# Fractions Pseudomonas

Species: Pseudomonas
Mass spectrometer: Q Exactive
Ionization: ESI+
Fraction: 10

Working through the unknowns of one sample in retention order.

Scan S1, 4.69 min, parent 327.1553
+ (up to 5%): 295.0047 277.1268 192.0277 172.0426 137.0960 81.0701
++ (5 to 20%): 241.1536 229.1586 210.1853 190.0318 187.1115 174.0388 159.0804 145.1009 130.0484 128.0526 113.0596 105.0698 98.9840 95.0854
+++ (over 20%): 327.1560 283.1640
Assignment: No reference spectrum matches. Formula candidates: C15H23N2O6+, score 0.25. Fragments with one fitting formula: 145.1009 C11H13+, 105.0698 C8H9+, 95.0854 C7H11+, 81.0701 C6H9+.

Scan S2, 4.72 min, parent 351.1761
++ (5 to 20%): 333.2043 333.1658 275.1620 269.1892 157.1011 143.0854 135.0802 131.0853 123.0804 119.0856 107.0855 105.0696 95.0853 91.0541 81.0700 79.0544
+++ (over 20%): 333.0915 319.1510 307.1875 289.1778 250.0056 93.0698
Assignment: Main product ions: 319.1510 C16H24NaO5+, 289.1778 C16H26NaO3+. C17H28NaO6+; most likely C17H28O6 as [M+Na]+. No structure assigned. Estimated probability 0.96.

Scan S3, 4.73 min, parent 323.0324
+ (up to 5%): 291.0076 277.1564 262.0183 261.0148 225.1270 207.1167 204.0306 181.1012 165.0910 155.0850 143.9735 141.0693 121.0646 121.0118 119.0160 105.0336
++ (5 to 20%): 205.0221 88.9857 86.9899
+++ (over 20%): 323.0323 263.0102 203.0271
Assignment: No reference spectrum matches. Formula: undetermined. Losses from the precursor: C2H4O2 to 263.0102. Fragments with one fitting formula: 155.0850 C12H11+.
